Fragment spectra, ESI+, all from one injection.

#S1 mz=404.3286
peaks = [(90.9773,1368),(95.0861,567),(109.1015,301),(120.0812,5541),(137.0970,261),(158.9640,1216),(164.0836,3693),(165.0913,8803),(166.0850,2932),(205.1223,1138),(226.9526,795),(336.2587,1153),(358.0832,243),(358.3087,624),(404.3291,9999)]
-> Formula candidates: C22H47NO3P+ (65% of fragment height). By mass alone: 120.0812 C8H10N+, 95.0861 C7H11+. Commonly read as 120.0812 (phenylalanine immonium), though other structures fit. tR 633 s.

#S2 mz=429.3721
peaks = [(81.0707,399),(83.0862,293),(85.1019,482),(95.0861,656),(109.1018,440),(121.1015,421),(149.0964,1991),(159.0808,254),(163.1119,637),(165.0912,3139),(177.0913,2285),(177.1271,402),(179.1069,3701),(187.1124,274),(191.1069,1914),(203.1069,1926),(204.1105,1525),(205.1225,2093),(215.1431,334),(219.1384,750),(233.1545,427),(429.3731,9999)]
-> Tentative composition C29H49O2+. tR 717 s.
Peak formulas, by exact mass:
  81.0707: C6H9+
  83.0862: C6H11+
  85.1019: C6H13+
  95.0861: C7H11+
  109.1018: C8H13+
  121.1015: C9H13+
  149.0964: C10H13O+
  159.0808: C11H11O+
  163.1119: C11H15O+
  165.0912: C10H13O2+
  177.0913: C11H13O2+
  177.1271: C12H17O+
  179.1069: C11H15O2+
  187.1124: C13H15O+
  191.1069: C12H15O2+
  203.1069: C13H15O2+
  205.1225: C13H17O2+
  215.1431: C15H19O+
  219.1384: C14H19O2+
  233.1545: C15H21O2+
  429.3731: C29H49O2+ (precursor)

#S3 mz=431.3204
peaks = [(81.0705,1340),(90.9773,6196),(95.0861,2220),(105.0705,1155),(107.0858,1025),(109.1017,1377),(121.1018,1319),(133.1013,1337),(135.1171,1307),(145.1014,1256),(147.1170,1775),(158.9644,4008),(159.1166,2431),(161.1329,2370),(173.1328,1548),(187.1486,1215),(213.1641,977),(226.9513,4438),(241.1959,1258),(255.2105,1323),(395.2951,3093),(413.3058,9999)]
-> By mass alone: 173.1328 C13H17+, 161.1329 C12H17+, 159.1166 C12H15+, 147.1170 C11H15+, 145.1014 C11H13+, 135.1171 C10H15+, 133.1013 C10H13+, 121.1018 C9H13+, 109.1017 C8H13+, 107.0858 C8H11+, 105.0705 C8H9+, 95.0861 C7H11+, 81.0705 C6H9+. tR 424 s.

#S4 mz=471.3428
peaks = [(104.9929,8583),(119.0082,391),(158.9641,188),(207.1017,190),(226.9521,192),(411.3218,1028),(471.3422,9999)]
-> Formula candidates: C25H47N2O6+ (59% of fragment height). Mass differences fit C2H4O2 to 411.3218. tR 720 s.

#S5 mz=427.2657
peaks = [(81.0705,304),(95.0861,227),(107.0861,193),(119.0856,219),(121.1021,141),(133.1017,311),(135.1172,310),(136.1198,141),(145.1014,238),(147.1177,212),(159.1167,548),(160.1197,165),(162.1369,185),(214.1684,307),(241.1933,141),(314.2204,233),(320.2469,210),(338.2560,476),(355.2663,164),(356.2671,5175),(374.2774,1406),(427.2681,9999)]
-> By mass alone: 159.1167 C12H15+, 135.1172 C10H15+, 133.1017 C10H13+, 81.0705 C6H9+. tR 410 s.

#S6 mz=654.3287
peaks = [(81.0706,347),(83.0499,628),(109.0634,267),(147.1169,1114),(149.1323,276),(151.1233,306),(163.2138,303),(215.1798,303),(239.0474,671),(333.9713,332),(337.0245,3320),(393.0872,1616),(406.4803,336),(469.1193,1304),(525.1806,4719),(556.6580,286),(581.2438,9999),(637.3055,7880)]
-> [M+NH4]+ of C33H50O8P2; best candidate, uncertain: CC(C)(C)c1ccc(OP2(=O)OCC3(CO2)COP(=O)(Oc2ccc(C(C)(C)C)cc2C(C)(C)C)OC3)c(C(C)(C)C)c1. Class: Organic phosphoric acids and derivatives. tR 627 s.
Chance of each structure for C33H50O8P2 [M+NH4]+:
  CC(C)(C)c1ccc(OP2(=O)OCC3(CO2)COP(=O)(Oc2ccc(C(C)(C)C)cc2C(C)(C)C)OC3)c(C(C)(C)C)c1 0.66
  other 0.34
Peak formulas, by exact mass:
  83.0499: C5H7O+
  147.1169: C11H15+
  239.0474: C11H12O4P+
  337.0245: C11H15O8P2+
  393.0872: C15H23O8P2+
  469.1193: C21H27O8P2+
  525.1806: C25H35O8P2+
  581.2438: C29H43O8P2+ (loss of C4H11N)
  637.3055: C33H51O8P2+ (loss of NH3)

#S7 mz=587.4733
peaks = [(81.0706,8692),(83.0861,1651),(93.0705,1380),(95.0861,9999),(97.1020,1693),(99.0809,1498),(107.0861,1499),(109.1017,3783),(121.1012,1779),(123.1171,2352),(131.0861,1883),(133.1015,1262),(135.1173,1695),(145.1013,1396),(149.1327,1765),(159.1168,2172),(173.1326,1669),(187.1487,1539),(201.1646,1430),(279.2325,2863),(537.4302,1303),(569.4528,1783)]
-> By mass alone: 173.1326 C13H17+, 159.1168 C12H15+, 149.1327 C11H17+, 145.1013 C11H13+, 135.1173 C10H15+, 133.1015 C10H13+, 131.0861 C10H11+, 123.1171 C9H15+, 121.1012 C9H13+, 109.1017 C8H13+, 107.0861 C8H11+, 99.0809 C6H11O+, 97.1020 C7H13+, 95.0861 C7H11+, 93.0705 C7H9+, 83.0861 C6H11+, 81.0706 C6H9+. tR 665 s.

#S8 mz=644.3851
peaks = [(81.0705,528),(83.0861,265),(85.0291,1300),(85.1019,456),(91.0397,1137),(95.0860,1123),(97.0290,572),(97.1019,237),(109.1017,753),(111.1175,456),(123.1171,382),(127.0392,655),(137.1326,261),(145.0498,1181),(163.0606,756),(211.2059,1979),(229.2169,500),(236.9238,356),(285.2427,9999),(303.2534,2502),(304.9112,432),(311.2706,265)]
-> Tentative composition C29H58NO14+. tR 527 s.
Peak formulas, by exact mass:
  81.0705: C6H9+
  85.0291: C4H5O2+
  85.1019: C6H13+
  91.0397: C3H7O3+
  95.0860: C7H11+
  97.0290: C5H5O2+
  109.1017: C8H13+
  111.1175: C8H15+
  127.0392: C6H7O3+
  145.0498: C6H9O4+
  163.0606: C6H11O5+
  211.2059: C14H27O+
  229.2169: C14H29O2+
  285.2427: C17H33O3+
  303.2534: C17H35O4+

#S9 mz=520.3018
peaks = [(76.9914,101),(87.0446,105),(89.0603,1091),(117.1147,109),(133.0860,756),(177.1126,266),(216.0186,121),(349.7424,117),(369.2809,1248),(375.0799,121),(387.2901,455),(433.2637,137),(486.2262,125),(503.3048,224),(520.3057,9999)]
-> By mass alone: 89.0603 C4H9O2+, 87.0446 C4H7O2+. Commonly read as 89.0603 (polyethylene glycol unit), though other structures fit. tR 419 s.

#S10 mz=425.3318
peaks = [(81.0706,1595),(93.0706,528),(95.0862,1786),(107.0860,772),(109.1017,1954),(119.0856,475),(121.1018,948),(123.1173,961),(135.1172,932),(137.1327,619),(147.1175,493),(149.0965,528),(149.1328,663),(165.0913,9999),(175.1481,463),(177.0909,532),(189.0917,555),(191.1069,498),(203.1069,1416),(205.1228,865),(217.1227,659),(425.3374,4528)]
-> By mass alone: 149.1328 C11H17+, 149.0965 C10H13O+, 137.1327 C10H17+, 135.1172 C10H15+, 123.1173 C9H15+, 121.1018 C9H13+, 109.1017 C8H13+, 107.0860 C8H11+, 95.0862 C7H11+, 93.0706 C7H9+, 81.0706 C6H9+. tR 629 s.

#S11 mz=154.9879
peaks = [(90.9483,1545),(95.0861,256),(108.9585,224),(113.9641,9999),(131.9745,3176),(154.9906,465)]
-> Likely inorganic or metal-containing ion. tR 582 s.

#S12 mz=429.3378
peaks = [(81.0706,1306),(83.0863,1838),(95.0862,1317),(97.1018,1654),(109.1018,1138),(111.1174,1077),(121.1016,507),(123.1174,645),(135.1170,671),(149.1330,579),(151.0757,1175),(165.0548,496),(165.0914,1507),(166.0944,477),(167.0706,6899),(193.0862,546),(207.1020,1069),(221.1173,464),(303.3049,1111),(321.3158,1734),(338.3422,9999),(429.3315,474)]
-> The ion is C28H45O3+. Class: Prenol lipids. A better scan would help confirm this. tR 640 s.
Peak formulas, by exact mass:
  81.0706: C6H9+
  83.0863: C6H11+
  95.0862: C7H11+
  97.1018: C7H13+
  109.1018: C8H13+
  111.1174: C8H15+
  121.1016: C9H13+
  123.1174: C9H15+
  135.1170: C10H15+
  149.1330: C11H17+
  151.0757: C9H11O2+
  165.0548: C9H9O3+
  165.0914: C10H13O2+
  167.0706: C9H11O3+
  193.0862: C11H13O3+
  207.1020: C12H15O3+
  221.1173: C13H17O3+
  303.3049: C22H39+
  321.3158: C22H41O+

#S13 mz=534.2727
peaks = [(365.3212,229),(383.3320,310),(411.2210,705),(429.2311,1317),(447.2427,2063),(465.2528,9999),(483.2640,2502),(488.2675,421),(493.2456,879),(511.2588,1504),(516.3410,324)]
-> Formula candidates: C32H37N3NaO3+ (76% of fragment height). tR 452 s.

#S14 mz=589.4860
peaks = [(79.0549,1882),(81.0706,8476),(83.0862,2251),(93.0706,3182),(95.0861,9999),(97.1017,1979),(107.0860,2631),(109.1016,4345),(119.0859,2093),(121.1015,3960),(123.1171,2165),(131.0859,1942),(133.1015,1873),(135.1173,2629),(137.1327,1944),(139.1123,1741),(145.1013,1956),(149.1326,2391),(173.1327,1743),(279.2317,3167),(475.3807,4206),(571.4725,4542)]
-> Tentative composition C37H65O5+. A better scan would help confirm this. tR 674 s.
Peak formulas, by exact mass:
  79.0549: C6H7+
  81.0706: C6H9+
  83.0862: C6H11+
  93.0706: C7H9+
  95.0861: C7H11+
  97.1017: C7H13+
  107.0860: C8H11+
  109.1016: C8H13+
  119.0859: C9H11+
  121.1015: C9H13+
  123.1171: C9H15+
  131.0859: C10H11+
  133.1015: C10H13+
  135.1173: C10H15+
  137.1327: C10H17+
  139.1123: C9H15O+
  145.1013: C11H13+
  149.1326: C11H17+
  173.1327: C13H17+
  279.2317: C18H31O2+
  475.3807: C30H51O4+
  571.4725: C37H63O4+ (loss of H2O)

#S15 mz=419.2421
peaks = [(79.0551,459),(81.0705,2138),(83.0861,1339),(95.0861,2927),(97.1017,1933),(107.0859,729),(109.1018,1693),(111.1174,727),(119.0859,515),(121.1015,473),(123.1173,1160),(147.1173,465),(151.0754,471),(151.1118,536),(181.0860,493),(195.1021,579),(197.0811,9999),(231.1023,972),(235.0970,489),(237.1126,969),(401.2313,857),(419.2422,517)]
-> Likely formula C24H34O6 ([M+H]+, ion C24H35O6+). Class: Prenol lipids. tR 585 s.
Chance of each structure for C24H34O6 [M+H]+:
  COC1=C(OC)C(=O)C(CC=C(C)CCC=C(C)CCCC(C)C(=O)O)=C(C)C1=O (in silico) 0.11
  other 0.89
Peak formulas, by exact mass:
  79.0551: C6H7+
  81.0705: C6H9+
  83.0861: C6H11+
  95.0861: C7H11+
  97.1017: C7H13+
  107.0859: C8H11+
  109.1018: C8H13+
  111.1174: C8H15+
  119.0859: C9H11+
  121.1015: C9H13+
  123.1173: C9H15+
  147.1173: C11H15+
  151.0754: C9H11O2+
  151.1118: C10H15O+
  181.0860: C10H13O3+
  195.1021: C11H15O3+
  197.0811: C10H13O4+
  231.1023: C14H15O3+
  235.0970: C13H15O4+
  237.1126: C13H17O4+
  419.2422: C24H35O6+ (precursor)

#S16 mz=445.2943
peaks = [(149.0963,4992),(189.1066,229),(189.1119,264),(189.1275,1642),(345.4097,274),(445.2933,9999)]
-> Formula candidates: C27H41O5+ (80% of fragment height). If right, neutral C27H40O5, [M+H]+. If C27H41O5+: peaks explained: 189.1275 C13H17O+, 189.1119 C9H17O4+, 149.0963 C10H13O+. tR 512 s.

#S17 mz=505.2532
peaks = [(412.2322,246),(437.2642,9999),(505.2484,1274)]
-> Formula candidates: C24H38N2NaO8+ (82% of fragment height). tR 540 s.

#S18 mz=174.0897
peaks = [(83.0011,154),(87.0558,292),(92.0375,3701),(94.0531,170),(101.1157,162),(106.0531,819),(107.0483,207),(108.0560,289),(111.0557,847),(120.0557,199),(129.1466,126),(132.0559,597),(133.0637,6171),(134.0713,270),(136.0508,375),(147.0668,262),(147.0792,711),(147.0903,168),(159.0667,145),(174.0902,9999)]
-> Mass differences fit HCN to 147.0792. By mass alone: 132.0559 C7H6N3+, 111.0557 C5H7N2O+. tR 634 s.

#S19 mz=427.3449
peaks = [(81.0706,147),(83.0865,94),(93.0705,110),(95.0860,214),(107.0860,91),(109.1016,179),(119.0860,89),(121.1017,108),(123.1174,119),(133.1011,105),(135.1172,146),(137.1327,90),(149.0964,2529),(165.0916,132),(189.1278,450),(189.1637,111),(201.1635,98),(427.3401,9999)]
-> Formula candidates: C24H48N2O2P+ (100% of fragment height). By mass alone: 149.0964 C10H13O+, 135.1172 C10H15+, 109.1016 C8H13+, 95.0860 C7H11+, 81.0706 C6H9+. tR 573 s.

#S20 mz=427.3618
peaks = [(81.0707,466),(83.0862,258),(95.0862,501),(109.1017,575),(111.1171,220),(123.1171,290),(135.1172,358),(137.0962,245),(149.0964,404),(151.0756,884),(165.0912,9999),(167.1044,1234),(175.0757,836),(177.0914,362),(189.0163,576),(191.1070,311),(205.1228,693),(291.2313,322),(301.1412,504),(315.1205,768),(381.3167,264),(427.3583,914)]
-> By mass alone: 109.1017 C8H13+, 95.0862 C7H11+. tR 620 s.

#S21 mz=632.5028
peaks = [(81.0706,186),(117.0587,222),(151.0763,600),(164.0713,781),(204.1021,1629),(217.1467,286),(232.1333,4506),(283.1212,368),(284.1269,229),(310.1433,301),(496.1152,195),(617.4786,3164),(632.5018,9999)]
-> Formula candidates: C35H71NO6P+ (91% of fragment height). If right, neutral C35H70NO6P, [M+H]+. If C35H71NO6P+: main product ions: 284.1269 C10H23NO6P+, 232.1333 C14H18NO2+, 204.1021 C12H14NO2+, 164.0713 C9H10NO2+, 151.0763 C9H11O2+, 81.0706 C6H9+. tR 702 s.

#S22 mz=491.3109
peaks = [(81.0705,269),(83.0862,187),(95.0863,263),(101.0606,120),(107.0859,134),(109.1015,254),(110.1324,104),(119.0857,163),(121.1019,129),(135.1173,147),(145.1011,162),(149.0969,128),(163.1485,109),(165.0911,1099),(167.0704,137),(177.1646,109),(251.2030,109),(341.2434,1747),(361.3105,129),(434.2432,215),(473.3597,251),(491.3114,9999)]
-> Formula candidates: C27H43N2O6+ (91% of fragment height). By mass alone: 163.1485 C12H19+, 149.0969 C10H13O+, 145.1011 C11H13+, 135.1173 C10H15+, 121.1019 C9H13+, 119.0857 C9H11+, 109.1015 C8H13+, 107.0859 C8H11+, 101.0606 C5H9O2+, 95.0863 C7H11+, 83.0862 C6H11+, 81.0705 C6H9+. tR 637 s.

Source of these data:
Sample origin: Mus musculus
Instrument: Q Exactive
Study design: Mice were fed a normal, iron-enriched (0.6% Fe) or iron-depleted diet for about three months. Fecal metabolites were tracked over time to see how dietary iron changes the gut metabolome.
Extract: methanol-water (4:1)
Material: feces
Health: healthy
Method: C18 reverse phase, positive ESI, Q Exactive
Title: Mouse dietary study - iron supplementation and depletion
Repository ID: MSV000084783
